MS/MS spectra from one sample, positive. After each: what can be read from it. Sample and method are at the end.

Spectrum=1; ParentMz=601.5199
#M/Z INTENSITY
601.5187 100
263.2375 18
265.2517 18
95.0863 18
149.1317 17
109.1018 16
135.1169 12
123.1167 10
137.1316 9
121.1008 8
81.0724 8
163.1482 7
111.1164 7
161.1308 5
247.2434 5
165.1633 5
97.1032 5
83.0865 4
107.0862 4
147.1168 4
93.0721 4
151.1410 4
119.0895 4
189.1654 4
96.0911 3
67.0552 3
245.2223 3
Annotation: Ion C39H69O4+, likely [M+H-H2O]+ of C39H70O5; structure open. Confidence 0.81. Observed at 11.7 min.
Peak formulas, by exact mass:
m/z 67.0552 C5H7+
m/z 83.0865 C6H11+
m/z 95.0863 C7H11+
m/z 107.0862 C8H11+
m/z 109.1018 C8H13+
m/z 111.1164 C8H15+
m/z 121.1008 C9H13+
m/z 123.1167 C9H15+
m/z 135.1169 C10H15+
m/z 147.1168 C11H15+
m/z 163.1482 C12H19+
m/z 165.1633 C12H21+
m/z 247.2434 C18H31+
m/z 263.2375 C18H31O+
m/z 601.5187 C39H69O4+ (precursor)

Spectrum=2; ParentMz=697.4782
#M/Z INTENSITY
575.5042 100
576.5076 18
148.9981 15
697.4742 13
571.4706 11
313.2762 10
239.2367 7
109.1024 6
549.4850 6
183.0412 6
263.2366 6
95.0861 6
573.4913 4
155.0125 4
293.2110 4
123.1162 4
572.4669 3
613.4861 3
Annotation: [M+Na]+ of C37H71O8P; probably CCCCCCC=CCCCCCCCC(=O)OC(COC(=O)CCCCCCCCCCCCCCC)COP(=O)(O)OCC or a near isomer. Likely class: Glycerophospholipids. This scan alone may not settle the call. Confidence 0.83. Observed at 11.7 min.
Peak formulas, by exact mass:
m/z 95.0861 C7H11+
m/z 148.9981 C2H7NaO4P+
m/z 239.2367 C16H31O+
m/z 263.2366 C18H31O+
m/z 549.4850 C33H66NaO4+
m/z 571.4706 C35H64NaO4+
m/z 575.5042 C35H68NaO4+
m/z 697.4742 C37H71NaO8P+ (precursor)
Candidates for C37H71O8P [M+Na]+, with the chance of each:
CCCCCCC=CCCCCCCCC(=O)OC(COC(=O)CCCCCCCCCCCCCCC)COP(=O)(O)OCC: 39%
CCCCCCCCC=CCCCCCCCC(=O)OC(COC(=O)CCCCCCCCCCCCC)COP(=O)(O)OCC: 5%
CCCCC=CCCCCCCCC(=O)OC(COC(=O)CCCCCCCCCCCCCCCCC)COP(=O)(O)OCC: 4%
CCCCCC=CCCCCCCCC(=O)OC(COC(=O)CCCCCCCCCCCCCCCC)COP(=O)(O)OCC: 3%
other: 49%

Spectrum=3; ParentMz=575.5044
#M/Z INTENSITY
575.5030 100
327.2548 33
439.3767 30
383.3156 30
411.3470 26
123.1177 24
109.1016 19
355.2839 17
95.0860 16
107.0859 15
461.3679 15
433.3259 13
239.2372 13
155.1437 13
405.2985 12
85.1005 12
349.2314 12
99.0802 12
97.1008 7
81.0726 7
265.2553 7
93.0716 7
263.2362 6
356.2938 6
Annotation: Tentative composition C37H67O4+. Observed at 11.7 min.
Peak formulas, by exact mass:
m/z 85.1005 C6H13+
m/z 95.0860 C7H11+
m/z 97.1008 C7H13+
m/z 99.0802 C6H11O+
m/z 107.0859 C8H11+
m/z 109.1016 C8H13+
m/z 123.1177 C9H15+
m/z 155.1437 C10H19O+
m/z 239.2372 C16H31O+
m/z 327.2548 C19H35O4+
m/z 355.2839 C21H39O4+
m/z 383.3156 C23H43O4+
m/z 411.3470 C25H47O4+
m/z 575.5030 C37H67O4+ (precursor)

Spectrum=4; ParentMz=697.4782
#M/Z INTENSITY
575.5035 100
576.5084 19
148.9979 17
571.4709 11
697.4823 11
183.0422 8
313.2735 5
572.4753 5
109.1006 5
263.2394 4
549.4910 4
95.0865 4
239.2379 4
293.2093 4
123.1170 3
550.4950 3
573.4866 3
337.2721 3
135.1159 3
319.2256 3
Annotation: [M+Na]+ of C37H71O8P; probably CCCCCCC=CCCCCCCCC(=O)OC(COC(=O)CCCCCCCCCCCCCCC)COP(=O)(O)OCC or a near isomer. Likely class: Glycerophospholipids. This scan alone may not settle the call. Confidence 0.85. Observed at 11.7 min.
Peak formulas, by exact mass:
m/z 95.0865 C7H11+
m/z 109.1006 C8H13+
m/z 148.9979 C2H7NaO4P+
m/z 239.2379 C16H31O+
m/z 313.2735 C19H37O3+
m/z 571.4709 C35H64NaO4+
m/z 575.5035 C35H68NaO4+
m/z 697.4823 C37H71NaO8P+ (precursor)
Candidates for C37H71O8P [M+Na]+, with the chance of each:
CCCCCCC=CCCCCCCCC(=O)OC(COC(=O)CCCCCCCCCCCCCCC)COP(=O)(O)OCC: 39%
CCCCCCCCC=CCCCCCCCC(=O)OC(COC(=O)CCCCCCCCCCCCC)COP(=O)(O)OCC: 5%
CCCCC=CCCCCCCCC(=O)OC(COC(=O)CCCCCCCCCCCCCCCCC)COP(=O)(O)OCC: 4%
CCCCCC=CCCCCCCCC(=O)OC(COC(=O)CCCCCCCCCCCCCCCC)COP(=O)(O)OCC: 3%
other: 49%

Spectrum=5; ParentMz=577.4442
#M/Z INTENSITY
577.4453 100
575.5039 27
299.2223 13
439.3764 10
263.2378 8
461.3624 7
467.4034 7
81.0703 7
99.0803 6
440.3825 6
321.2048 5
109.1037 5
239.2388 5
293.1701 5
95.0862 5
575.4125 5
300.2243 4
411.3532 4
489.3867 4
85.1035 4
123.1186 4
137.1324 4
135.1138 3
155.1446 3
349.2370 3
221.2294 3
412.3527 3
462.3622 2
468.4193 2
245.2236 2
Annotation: Ion C33H62NaO6+, likely [M+Na]+ of C33H62O6; structure open. Observed at 11.8 min.

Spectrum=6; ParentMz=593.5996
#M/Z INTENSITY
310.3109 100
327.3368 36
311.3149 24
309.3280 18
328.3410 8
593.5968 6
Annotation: [M+H]+ of C38H76N2O2; probably CCCCCCCCCCCCCCCCCC(=O)NCCNC(=O)CCCCCCCCCCCCCCCCC or a near isomer. Likely class: Fatty Acyls. Confidence 0.75. Observed at 11.9 min.
Peak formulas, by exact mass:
m/z 309.3280 C20H41N2+
m/z 310.3109 C20H40NO+
m/z 327.3368 C20H43N2O+
m/z 593.5968 C38H77N2O2+ (precursor)
Candidates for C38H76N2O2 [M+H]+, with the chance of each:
CCCCCCCCCCCCCCCCCC(=O)NCCNC(=O)CCCCCCCCCCCCCCCCC: 75%
other: 25%

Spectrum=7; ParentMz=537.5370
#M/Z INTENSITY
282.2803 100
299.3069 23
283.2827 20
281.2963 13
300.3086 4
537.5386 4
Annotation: [M+H]+ of C34H68N2O2; a weak lead is N-[2-(hexadecanoylamino)ethyl]hexadecanamide, CCCCCCCCCCCCCCCC(=O)NCCNC(=O)CCCCCCCCCCCCCCC or something close to it. Likely class: Fatty Acyls. Confidence 0.68. Observed at 12.0 min.
Peak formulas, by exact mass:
m/z 281.2963 C18H37N2+
m/z 282.2803 C18H36NO+
m/z 299.3069 C18H39N2O+
m/z 537.5386 C34H69N2O2+ (precursor)
Candidates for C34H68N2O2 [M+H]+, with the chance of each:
N-[2-(hexadecanoylamino)ethyl]hexadecanamide, CCCCCCCCCCCCCCCC(=O)NCCNC(=O)CCCCCCCCCCCCCCC: 68%
other: 32%

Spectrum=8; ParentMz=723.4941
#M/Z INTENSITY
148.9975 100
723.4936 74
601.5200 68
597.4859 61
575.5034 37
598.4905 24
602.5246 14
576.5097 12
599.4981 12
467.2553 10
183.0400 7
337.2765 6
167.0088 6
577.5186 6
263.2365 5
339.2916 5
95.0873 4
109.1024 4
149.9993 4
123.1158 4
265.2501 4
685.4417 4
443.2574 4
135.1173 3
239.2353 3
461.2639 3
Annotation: Ion C39H73NaO8P+, likely [M+Na]+ of C39H73O8P; structure open. This scan alone may not settle the call. Confidence 0.70. Observed at 12.0 min.
Peak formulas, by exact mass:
m/z 109.1024 C8H13+
m/z 148.9975 C2H7NaO4P+
m/z 167.0088 C2H9NaO5P+
m/z 467.2553 C23H41NaO6P+
m/z 601.5200 C37H70NaO4+
m/z 723.4936 C39H73NaO8P+ (precursor)
Candidates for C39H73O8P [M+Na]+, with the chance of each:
1-palmitoyl-2-linoleoyl-glycero-3-phosphoethanol, CCCCCC=CCC=CCCCCCCCC(=O)OC(COC(=O)CCCCCCCCCCCCCCC)COP(=O)(O)OCC: 13%
CCCCCC=CCC=CCCCCCCCC(=O)OC(COC(=O)C(C)CCCCCCCCCCCCC)COP(=O)(O)OCC: 6%
CCCC=CCC=CCCCCCCCC(=O)OC(COC(=O)CCCCCCCCCCCCCCCCC)COP(=O)(O)OCC: 4%
CCCCC=CCC=CCCCCCCCC(=O)OC(COC(=O)CCCCCCCCCCCCCCCC)COP(=O)(O)OCC: 4%
other: 73%

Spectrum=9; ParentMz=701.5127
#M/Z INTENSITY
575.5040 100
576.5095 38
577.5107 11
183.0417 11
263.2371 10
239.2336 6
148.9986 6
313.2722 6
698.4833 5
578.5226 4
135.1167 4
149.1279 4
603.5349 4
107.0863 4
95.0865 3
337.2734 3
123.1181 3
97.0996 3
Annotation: [M+H]+ of C39H73O8P; a weak lead is 1-palmitoyl-2-linoleoyl-glycero-3-phosphoethanol, CCCCCC=CCC=CCCCCCCCC(=O)OC(COC(=O)CCCCCCCCCCCCCCC)COP(=O)(O)OCC or something close to it. Likely class: Glycerophospholipids. Confidence 0.54. Observed at 12.0 min.
Peak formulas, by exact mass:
m/z 135.1167 C10H15+
m/z 183.0417 C5H12O5P+
m/z 263.2371 C18H31O+
m/z 575.5040 C37H67O4+
Candidates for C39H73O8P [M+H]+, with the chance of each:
1-palmitoyl-2-linoleoyl-glycero-3-phosphoethanol, CCCCCC=CCC=CCCCCCCCC(=O)OC(COC(=O)CCCCCCCCCCCCCCC)COP(=O)(O)OCC: 54%
CCCCCC=CCC=CCCCCCCCC(=O)OCC(COP(=O)(O)OCC)OC(=O)CCCCCCCCCCCCCCC: 13%
CCCCCC=CCC=CCCCCCCCC(=O)OC(COC(=O)C(C)CCCCCCCCCCCCC)COP(=O)(O)OCC: 3%
other: 30%

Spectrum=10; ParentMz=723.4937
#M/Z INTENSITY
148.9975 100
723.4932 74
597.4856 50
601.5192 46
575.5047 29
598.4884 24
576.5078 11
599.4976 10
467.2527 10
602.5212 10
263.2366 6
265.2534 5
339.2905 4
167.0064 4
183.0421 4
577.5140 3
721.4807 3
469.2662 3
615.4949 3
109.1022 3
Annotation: Ion C39H73NaO8P+, likely [M+Na]+ of C39H73O8P; structure open. Likely class: Glycerophospholipids. Confidence 0.83. Observed at 12.1 min.
Peak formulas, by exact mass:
m/z 148.9975 C2H7NaO4P+
m/z 263.2366 C18H31O+
m/z 265.2534 C18H33O+
m/z 339.2905 C21H39O3+
m/z 467.2527 C23H41NaO6P+
m/z 575.5047 C37H67O4+
m/z 601.5192 C37H70NaO4+
m/z 723.4932 C39H73NaO8P+ (precursor)
Candidates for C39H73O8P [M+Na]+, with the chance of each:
1-palmitoyl-2-linoleoyl-glycero-3-phosphoethanol, CCCCCC=CCC=CCCCCCCCC(=O)OC(COC(=O)CCCCCCCCCCCCCCC)COP(=O)(O)OCC: 30%
CCCCCC=CCC=CCCCCCCCC(=O)OCC(COP(=O)(O)OCC)OC(=O)CCCCCCCCCCCCCCC: 10%
CCCCCCC=CCC=CCCCCCCCC(=O)OC(COC(=O)CCCCCCCCCCCCCC)COP(=O)(O)OCC: 6%
CCCCCC=CCC=CCCCCCCCC(=O)OC(COC(=O)C(C)CCCCCCCCCCCCC)COP(=O)(O)OCC: 5%
CCCCCC=CCC=CCCCCCCCCCC(=O)OC(COC(=O)CCCCCCCCCCCCC)COP(=O)(O)OCC: 3%
other: 46%

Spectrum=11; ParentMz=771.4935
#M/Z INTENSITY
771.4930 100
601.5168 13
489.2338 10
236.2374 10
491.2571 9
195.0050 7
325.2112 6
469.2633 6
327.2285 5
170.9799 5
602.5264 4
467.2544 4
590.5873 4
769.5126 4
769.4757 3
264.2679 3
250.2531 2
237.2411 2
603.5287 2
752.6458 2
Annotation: Tentative composition C43H73NaO8P+. Another ion of the same compound would help confirm this. Observed at 12.1 min.

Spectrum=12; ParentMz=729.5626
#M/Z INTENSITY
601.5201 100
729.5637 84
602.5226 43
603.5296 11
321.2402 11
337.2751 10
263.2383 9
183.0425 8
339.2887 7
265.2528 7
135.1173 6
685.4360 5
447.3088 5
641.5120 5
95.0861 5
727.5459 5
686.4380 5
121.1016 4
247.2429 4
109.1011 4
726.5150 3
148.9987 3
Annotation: Tentative composition C43H78NaO7+. Observed at 12.2 min.
Peak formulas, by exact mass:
m/z 95.0861 C7H11+
m/z 121.1016 C9H13+
m/z 135.1173 C10H15+
m/z 263.2383 C18H31O+
m/z 265.2528 C18H33O+
m/z 321.2402 C18H34NaO3+
m/z 337.2751 C21H37O3+
m/z 339.2887 C19H40NaO3+
m/z 447.3088 C25H44NaO5+
m/z 601.5201 C39H69O4+
m/z 641.5120 C39H70NaO5+ loss of C4H8O2
m/z 729.5637 C43H78NaO7+ (precursor)

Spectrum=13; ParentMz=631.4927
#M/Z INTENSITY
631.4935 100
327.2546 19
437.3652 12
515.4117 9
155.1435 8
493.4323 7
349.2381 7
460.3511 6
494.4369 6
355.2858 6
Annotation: Tentative composition C37H68NaO6+. Observed at 12.4 min.

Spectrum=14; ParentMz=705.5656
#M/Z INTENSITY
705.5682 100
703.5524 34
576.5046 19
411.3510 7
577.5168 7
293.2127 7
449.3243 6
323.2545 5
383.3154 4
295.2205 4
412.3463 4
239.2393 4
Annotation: Tentative composition C41H78NaO7+. This scan alone may not settle the call. Observed at 12.4 min.

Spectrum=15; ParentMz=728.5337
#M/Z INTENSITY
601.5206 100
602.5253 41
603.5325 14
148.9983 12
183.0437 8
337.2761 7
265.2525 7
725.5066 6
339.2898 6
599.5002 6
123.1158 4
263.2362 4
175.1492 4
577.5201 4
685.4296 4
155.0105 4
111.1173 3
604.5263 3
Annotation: Tentative composition C41H76O8P+. The selected precursor is its M+1 isotope peak. Confidence 0.63. Observed at 12.4 min.

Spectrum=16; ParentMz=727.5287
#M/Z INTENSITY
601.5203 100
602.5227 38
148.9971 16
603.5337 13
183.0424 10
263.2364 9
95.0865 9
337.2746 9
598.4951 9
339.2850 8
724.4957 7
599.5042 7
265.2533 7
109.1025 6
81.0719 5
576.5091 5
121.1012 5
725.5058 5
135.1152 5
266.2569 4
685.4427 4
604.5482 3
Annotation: [M+H]+ of C41H75O8P; a weak lead is CCCCCC=CCC=CCCCCCCCC(=O)OC(COC(=O)CCCCCCCC=CCCCCCCCC)COP(=O)(O)OCC or something close to it. Confidence 0.60. Observed at 12.5 min.
Peak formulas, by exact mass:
m/z 95.0865 C7H11+
m/z 121.1012 C9H13+
m/z 183.0424 C5H12O5P+
m/z 265.2533 C18H33O+
m/z 337.2746 C21H37O3+
m/z 599.5042 C39H67O4+
m/z 601.5203 C39H69O4+
Candidates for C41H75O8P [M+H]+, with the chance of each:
CCCCCC=CCC=CCCCCCCCC(=O)OC(COC(=O)CCCCCCCC=CCCCCCCCC)COP(=O)(O)OCC: 60%
CCCCCC=CCC=CCCCCCCCCCC(=O)OC(COC(=O)CCCCCCCC=CCCCCCC)COP(=O)(O)OCC: 4%
other: 36%

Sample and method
Source given for the study: food metagenome
Acquired on: maXis
Material: food and beverage
Extract: ethanol
Method: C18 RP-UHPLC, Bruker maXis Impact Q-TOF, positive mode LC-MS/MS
Dataset: Global Foodomics dataset 3500
Tags: food
